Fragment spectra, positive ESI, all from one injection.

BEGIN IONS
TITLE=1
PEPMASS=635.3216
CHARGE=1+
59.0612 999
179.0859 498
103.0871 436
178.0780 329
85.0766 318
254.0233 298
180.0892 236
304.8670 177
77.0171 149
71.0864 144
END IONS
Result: Low-mass fragments fit 103.0871 C4H11N2O+, 85.0766 C4H9N2+. RT = 11.8 min Collision energy 55.

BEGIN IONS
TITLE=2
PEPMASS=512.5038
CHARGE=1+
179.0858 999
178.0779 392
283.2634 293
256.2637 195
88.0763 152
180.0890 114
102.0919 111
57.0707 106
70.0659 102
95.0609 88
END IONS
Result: C32H66NO3+; most likely C32H62O3 as [M+NH4]+. No structure assigned. RT = 11.8 min Collision energy 55.

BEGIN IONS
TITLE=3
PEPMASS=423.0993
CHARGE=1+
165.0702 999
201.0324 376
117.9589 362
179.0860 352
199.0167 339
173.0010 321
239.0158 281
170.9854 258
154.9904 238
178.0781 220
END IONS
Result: No annotation. RT = 12.0 min Collision energy 55.

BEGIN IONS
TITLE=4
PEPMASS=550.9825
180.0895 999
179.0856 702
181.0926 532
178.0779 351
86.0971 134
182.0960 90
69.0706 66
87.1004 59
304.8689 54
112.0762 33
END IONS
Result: Low-mass fragments fit 86.0971 C5H12N+, 69.0706 C5H9+. RT = 12.0 min Collision energy 55.

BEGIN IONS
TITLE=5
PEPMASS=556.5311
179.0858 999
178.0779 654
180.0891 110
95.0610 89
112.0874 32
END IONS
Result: Ion formula C34H70NO4+; adduct and structure open. A better scan would help confirm this. The spectrum may be mixed. RT = 11.8 min Collision energy 55.

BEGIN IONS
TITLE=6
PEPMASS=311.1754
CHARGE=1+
179.0858 999 C14H11+ loss of C5H12N2O2
178.0779 348 C14H10+•
72.0815 112 C4H10N+
180.0891 66
END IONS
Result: [M+H]+ of C19H22N2O2; a weak lead is NCCCCNC(=O)OCC1c2ccccc2-c2ccccc21 or something close to it. Class: Fluorenes. Confidence 0.52. RT = 11.8 min Collision energy 55.
Ranked candidates for C19H22N2O2 [M+H]+: NCCCCNC(=O)OCC1c2ccccc2-c2ccccc21 46%; not listed 54%

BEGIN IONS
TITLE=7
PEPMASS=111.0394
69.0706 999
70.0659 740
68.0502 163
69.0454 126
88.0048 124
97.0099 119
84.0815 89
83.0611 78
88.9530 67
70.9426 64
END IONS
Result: Not annotated. The spectrum may be mixed. RT = 12.0 min Collision energy 55.

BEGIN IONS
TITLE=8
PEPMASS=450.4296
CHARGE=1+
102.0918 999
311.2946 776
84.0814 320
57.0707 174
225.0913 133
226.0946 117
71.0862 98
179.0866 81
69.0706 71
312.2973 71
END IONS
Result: Low-mass fragments fit 102.0918 C5H12NO+, 84.0814 C5H10N+, 71.0862 C5H11+, 69.0706 C5H9+. RT = 12.0 min Collision energy 55.

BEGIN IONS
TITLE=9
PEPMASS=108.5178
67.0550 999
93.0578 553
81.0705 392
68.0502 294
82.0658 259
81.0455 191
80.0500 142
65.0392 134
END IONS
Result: No confident match or formula. The spectrum may be mixed. RT = 12.0 min Collision energy 55.

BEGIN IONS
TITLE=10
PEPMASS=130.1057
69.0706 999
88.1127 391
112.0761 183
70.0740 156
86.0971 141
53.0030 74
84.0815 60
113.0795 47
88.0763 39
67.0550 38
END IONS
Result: Ion formula C6H13N2O+; adduct and structure open. What was isolated is the M+1 isotope of that ion. Confidence 0.98. The spectrum may be mixed. RT = 12.0 min Collision energy 55.

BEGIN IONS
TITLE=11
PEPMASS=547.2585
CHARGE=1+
179.0858 999 C14H11+
178.0779 490 C14H10+•
86.0971 102 C5H12N+
69.0707 46 C5H9+
180.0891 34
END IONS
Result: Tentative composition C35H35N2O4+. Confidence 0.87. RT = 12.1 min Collision energy 55.

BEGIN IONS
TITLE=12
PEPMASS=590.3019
179.0858 999 C14H11+
178.0779 348 C14H10+•
86.0972 82 C5H12N+
180.0890 70
69.0709 35
112.0764 34
END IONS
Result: Tentative composition C37H40N3O4+. Confidence 0.68. RT = 12.0 min Collision energy 55.
Ranked candidates for C37H39N3O4 [M+H]+: CN(CCCNC(=O)OCC1c2ccccc2-c2ccccc21)CCCNC(=O)OCC1c2ccccc2-c2ccccc21 (in silico) 9%; O=C(NCCCCNCCCNC(=O)OCC1c2ccccc2-c2ccccc21)OCC1c2ccccc2-c2ccccc21 (in silico) 5%; NCCCNCCCCN(C(=O)OCC1c2ccccc2-c2ccccc21)C(=O)OCC1c2ccccc2-c2ccccc21 3%; not listed 83%

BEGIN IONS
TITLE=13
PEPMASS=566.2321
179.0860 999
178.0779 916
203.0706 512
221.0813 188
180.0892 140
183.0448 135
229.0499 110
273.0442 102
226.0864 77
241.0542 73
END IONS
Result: Ranked ion formulas (unconfirmed): C30H36N3O6S+ (score 0.26, explains 90%). RT = 12.0 min Collision energy 55.

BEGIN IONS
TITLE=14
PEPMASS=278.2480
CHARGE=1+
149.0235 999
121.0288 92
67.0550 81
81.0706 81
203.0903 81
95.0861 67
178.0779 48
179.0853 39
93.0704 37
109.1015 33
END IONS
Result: Tentative composition C18H32NO+. Some main peaks are unassigned, so the spectrum may be mixed. RT = 11.8 min Collision energy 55.

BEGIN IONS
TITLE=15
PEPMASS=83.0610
56.0503 999 C3H6N+ loss of HCN
83.0610 976 precursor
55.0551 40
END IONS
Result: C4H7N2+; most likely C4H6N2 as [M+H]+. No structure assigned. Confidence 0.83. RT = 11.7 min Collision energy 55.
Ranked candidates for C4H6N2 [M+H]+: Fomepizole, Cc1cn[nH]c1 29%; 4-methylimidazole, Cc1cnc[nH]1 8%; 1-Methylimidazole, Cn1ccnc1 8%; 2-Methylimidazole, Cc1ncc[nH]1 4%; not listed 51%

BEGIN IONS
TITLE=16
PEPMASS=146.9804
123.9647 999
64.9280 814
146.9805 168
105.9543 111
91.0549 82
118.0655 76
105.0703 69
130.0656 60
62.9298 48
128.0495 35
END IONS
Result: Likely inorganic or metal-containing ion. Confidence 0.80. RT = 11.7 min Collision energy 55.

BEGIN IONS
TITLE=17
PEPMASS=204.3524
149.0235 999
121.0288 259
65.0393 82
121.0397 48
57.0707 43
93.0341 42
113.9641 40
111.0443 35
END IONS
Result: Not annotated. The spectrum may be mixed. RT = 11.8 min Collision energy 55.

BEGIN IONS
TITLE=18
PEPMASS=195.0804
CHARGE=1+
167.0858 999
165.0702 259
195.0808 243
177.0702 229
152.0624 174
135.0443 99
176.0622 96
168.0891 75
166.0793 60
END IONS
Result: Neutral losses: H2O to 177.0702, CO to 167.0858, CH2O to 165.0702. RT = 12.1 min Collision energy 55.

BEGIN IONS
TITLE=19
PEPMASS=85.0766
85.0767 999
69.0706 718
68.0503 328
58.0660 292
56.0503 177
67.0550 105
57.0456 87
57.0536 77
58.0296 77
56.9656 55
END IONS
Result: C4H9N2+; most likely C4H8N2 as [M+H]+. No structure assigned. RT = 12.1 min Collision energy 55.

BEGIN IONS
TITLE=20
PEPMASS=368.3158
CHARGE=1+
202.0951 999
179.0860 636
57.0708 502 C4H9+
102.0920 432 C5H12NO+
95.0862 432 C7H11+
304.8619 350
304.8831 314
67.0551 274 C5H7+
178.0780 270
84.0815 255 C5H10N+
END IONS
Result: Tentative composition C22H42NO3+. Confidence 0.88. RT = 12.0 min Collision energy 55.

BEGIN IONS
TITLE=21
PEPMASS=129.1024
69.0706 999 C5H9+ loss of CH4N2O
112.0760 182 C6H10NO+ loss of NH3
129.1023 141 precursor
86.0971 119 C5H12N+ loss of HNCO
84.0816 60 C5H10N+ loss of CH3NO
53.0030 57 C3HO+ loss of C3H12N2
88.1127 56
70.0659 52 C4H8N+ loss of C2H5NO
95.0303 51
61.0683 49
END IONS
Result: Tentatively piperidine-1-carboxamide, NC(=O)N1CCCCC1 (C6H12N2O, [M+H]+). Confidence 0.65. RT = 12.1 min Collision energy 55.
Ranked candidates for C6H12N2O [M+H]+: piperidine-1-carboxamide, NC(=O)N1CCCCC1 65%; not listed 35%

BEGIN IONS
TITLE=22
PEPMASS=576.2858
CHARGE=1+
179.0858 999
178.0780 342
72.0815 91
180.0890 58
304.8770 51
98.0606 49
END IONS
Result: Low-mass fragments fit 72.0815 C4H10N+. Ranked ion formulas (unconfirmed): C36H38N3O4+ (score 0.39, explains 58%). RT = 11.8 min Collision energy 55.

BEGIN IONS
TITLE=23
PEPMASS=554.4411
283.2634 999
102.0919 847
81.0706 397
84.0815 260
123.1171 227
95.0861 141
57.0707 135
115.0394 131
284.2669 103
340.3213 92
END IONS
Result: Low-mass fragments fit 123.1171 C9H15+, 115.0394 C5H7O3+, 102.0919 C5H12NO+, 95.0861 C7H11+, 84.0815 C5H10N+, 81.0706 C6H9+. RT = 12.0 min Collision energy 55.

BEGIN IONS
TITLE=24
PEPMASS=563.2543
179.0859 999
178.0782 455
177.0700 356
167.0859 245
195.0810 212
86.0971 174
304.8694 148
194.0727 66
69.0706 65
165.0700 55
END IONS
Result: Low-mass fragments fit 86.0971 C5H12N+, 69.0706 C5H9+. RT = 12.0 min Collision energy 55.

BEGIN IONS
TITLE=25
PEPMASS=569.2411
102.0918 999 C5H12NO+
311.2946 867
81.0705 496 C6H9+
179.0859 368 C14H11+
84.0814 348 C5H10N+
123.1171 280 C9H15+
178.0779 266 C14H10+•
312.2977 209
57.0707 193 C4H9+
95.0861 111 C7H11+
END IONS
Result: C35H34N2NaO4+; most likely C35H34N2O4 as [M+Na]+. No structure assigned. This ion alone may not settle the call. Confidence 0.81. RT = 11.9 min Collision energy 55.

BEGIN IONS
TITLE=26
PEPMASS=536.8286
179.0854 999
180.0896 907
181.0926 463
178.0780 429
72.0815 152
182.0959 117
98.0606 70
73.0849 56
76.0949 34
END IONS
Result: Low-mass fragments fit 98.0606 C5H8NO+, 72.0815 C4H10N+. The spectrum may be mixed. RT = 11.7 min Collision energy 55.

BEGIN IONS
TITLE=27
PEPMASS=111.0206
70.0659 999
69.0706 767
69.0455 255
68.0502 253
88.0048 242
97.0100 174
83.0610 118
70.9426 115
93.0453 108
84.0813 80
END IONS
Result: No confident match or formula. The spectrum may be mixed. RT = 12.1 min Collision energy 55.

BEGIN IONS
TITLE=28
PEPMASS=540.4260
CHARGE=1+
283.2633 999
102.0918 852 C5H12NO+
81.0706 489 C6H9+
84.0814 286 C5H10N+
123.1171 248 C9H15+
95.0861 165 C7H11+
57.0707 147 C4H9+
304.8632 115
67.0550 95 C5H7+
284.2673 93
END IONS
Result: C31H58NO6+; most likely C31H57NO6 as [M+H]+. No structure assigned. Confidence 0.80. RT = 11.7 min Collision energy 55.
Ranked candidates for C31H57NO6 [M+H]+: CCCCCCCCCCCCCCCC(=O)OCCN1C(C)(C)CC(OC(=O)CCC(=O)O)CC1(C)C (in silico) 18%; not listed 82%

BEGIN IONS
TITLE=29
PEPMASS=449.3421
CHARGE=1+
225.0912 999 C15H13O2+
211.0756 225 C14H11O2+
179.0858 187 C14H11+
187.0757 166 C12H11O2+
210.0678 80
69.0706 78 C5H9+
178.0779 77
304.8753 76
171.0806 74 C12H11O+
105.0340 70 C7H5O+
END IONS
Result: Tentative composition C31H45O2+. Confidence 0.70. RT = 11.9 min Collision energy 55.
Ranked candidates: CC(=CCC1=C(C)C(=O)c2ccccc2C1=O)CCC=C(C)CCCC(C)CCCC(C)C as [M+H]+ 21%; CC1=C(C=CC(C)(O)CCCC(C)CCCC(C)CCCC(C)C)C(=O)c2ccccc2C1=O as [M+H-H2O]+ 7%; not listed 72%

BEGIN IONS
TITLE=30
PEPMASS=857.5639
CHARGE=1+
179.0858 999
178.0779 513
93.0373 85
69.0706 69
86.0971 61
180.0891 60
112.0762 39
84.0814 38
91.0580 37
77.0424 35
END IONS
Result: Low-mass fragments fit 86.0971 C5H12N+, 69.0706 C5H9+. RT = 12.1 min Collision energy 55.

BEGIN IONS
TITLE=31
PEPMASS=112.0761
69.0706 999 C5H9+ loss of HNCO
70.0659 637 C4H8N+ loss of C2H2O
112.0760 219
95.0610 142
84.0815 115 C5H10N+ loss of CO
53.0031 110 C3HO+ loss of C3H9N
71.9411 81
70.9426 81
67.0550 79 C5H7+ loss of CH3NO
85.0768 77
END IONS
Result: C6H10NO+; most likely C6H9NO as [M+H]+. No structure assigned. Confidence 0.74. RT = 12.0 min Collision energy 55.

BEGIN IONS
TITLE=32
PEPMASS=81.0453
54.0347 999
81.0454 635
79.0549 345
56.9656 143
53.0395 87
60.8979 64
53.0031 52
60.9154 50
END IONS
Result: Neutral losses: HCN to 54.0347. RT = 12.1 min Collision energy 55.

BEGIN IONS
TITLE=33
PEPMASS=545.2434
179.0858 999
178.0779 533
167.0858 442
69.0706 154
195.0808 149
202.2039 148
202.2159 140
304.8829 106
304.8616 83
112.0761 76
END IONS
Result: Low-mass fragments fit 112.0761 C6H10NO+, 69.0706 C5H9+. RT = 12.0 min Collision energy 55.

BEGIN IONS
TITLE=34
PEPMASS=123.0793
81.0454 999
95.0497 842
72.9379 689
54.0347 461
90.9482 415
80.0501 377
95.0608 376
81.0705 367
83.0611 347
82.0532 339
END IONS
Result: Low-mass fragments fit 95.0608 C5H7N2+, 95.0497 C6H7O+, 83.0611 C4H7N2+, 81.0705 C6H9+, 81.0454 C4H5N2+, 80.0501 C5H6N+. RT = 12.1 min Collision energy 55.

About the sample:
Species: Bacteroides thetaiotaomicron
Instrument: Thermo Q-Exactive HF
Material: microbial cells
Treatment: 13C-labelled inulin tracer
Time: 24 h
Strain: ATCC 29148
Method: Fmoc-derivatization-LC-HRMS
Sample: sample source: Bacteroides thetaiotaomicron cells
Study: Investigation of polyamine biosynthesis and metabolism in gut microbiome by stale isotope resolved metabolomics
